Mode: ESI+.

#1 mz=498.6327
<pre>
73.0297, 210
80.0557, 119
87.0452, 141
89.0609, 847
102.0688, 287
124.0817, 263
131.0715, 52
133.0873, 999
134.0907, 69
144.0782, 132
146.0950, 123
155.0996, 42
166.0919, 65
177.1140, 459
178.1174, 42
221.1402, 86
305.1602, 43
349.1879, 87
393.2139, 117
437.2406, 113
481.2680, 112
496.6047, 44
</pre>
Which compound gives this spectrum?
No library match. No formula scored well. By mass alone: 89.0609 C4H9O2+, 87.0452 C4H7O2+, 73.0297 C3H5O2+. tR 4.8 min.

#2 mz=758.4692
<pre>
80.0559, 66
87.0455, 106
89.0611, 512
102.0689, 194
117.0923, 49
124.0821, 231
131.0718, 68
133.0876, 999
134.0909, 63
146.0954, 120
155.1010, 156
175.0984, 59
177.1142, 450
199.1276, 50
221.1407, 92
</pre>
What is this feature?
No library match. No formula scored well. By mass alone: 89.0611 C4H9O2+, 87.0455 C4H7O2+. tR 4.8 min.

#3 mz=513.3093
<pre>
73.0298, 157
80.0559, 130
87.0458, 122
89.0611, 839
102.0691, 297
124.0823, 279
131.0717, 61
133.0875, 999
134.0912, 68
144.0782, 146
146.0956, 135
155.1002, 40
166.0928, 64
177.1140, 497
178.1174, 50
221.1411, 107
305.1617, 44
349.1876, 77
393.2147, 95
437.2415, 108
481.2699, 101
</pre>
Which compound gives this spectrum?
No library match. No formula scored well. By mass alone: 89.0611 C4H9O2+, 73.0298 C3H5O2+. tR 4.9 min.

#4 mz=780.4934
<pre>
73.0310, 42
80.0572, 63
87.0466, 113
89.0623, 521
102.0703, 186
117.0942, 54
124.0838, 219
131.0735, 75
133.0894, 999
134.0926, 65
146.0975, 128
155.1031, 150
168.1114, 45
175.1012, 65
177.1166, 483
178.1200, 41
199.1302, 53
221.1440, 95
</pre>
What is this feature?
Ion formula probably C35H74NO17+. The call may need more than this one scan. tR 4.9 min.

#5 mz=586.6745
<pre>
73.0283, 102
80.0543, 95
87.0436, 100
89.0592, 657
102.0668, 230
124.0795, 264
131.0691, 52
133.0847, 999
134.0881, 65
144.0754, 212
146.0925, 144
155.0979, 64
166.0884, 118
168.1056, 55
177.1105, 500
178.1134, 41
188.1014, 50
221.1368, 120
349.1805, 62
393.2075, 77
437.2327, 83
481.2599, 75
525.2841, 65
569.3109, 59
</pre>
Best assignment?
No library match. No formula scored well. By mass alone: 89.0592 C4H9O2+, 87.0436 C4H7O2+, 73.0283 C3H5O2+. tR 5.0 min.

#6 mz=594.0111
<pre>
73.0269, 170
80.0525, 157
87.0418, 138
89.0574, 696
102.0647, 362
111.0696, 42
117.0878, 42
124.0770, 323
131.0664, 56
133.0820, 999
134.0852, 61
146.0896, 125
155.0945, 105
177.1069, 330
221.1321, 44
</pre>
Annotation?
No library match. No formula scored well. By mass alone: 124.0770 C7H10NO+, 73.0269 C3H5O2+. tR 5.0 min.

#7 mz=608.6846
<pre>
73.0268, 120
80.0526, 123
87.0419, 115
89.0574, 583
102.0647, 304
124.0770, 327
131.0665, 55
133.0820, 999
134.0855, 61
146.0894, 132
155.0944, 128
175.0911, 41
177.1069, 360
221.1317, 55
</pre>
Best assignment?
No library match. No formula scored well. By mass alone: 124.0770 C7H10NO+, 73.0268 C3H5O2+. tR 5.0 min.

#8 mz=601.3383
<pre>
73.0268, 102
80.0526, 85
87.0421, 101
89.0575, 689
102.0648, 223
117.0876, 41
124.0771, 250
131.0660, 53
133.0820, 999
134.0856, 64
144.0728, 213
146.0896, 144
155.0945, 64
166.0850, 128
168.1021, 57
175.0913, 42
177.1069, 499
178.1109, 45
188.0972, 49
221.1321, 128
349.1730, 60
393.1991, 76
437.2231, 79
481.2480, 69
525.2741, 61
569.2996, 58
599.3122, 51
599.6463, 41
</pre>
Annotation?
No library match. No formula scored well. By mass alone: 87.0421 C4H7O2+, 73.0268 C3H5O2+. tR 5.0 min.

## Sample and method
Species: Homo sapiens
Acquired on: maXis
Study design: Untargeted LC-MS/MS of human fecal swab extracts to test swab collection and wash extraction for a feeding study. Samples are fecal swabs, run with extraction blanks and standard mixes.
Sample: material: feces (swab extract); method: C18 RP-UHPLC, positive ESI, Bruker maXis Impact HD; extract: 90% ethanol, resuspended in 50% methanol
Dataset: feeding study
Repository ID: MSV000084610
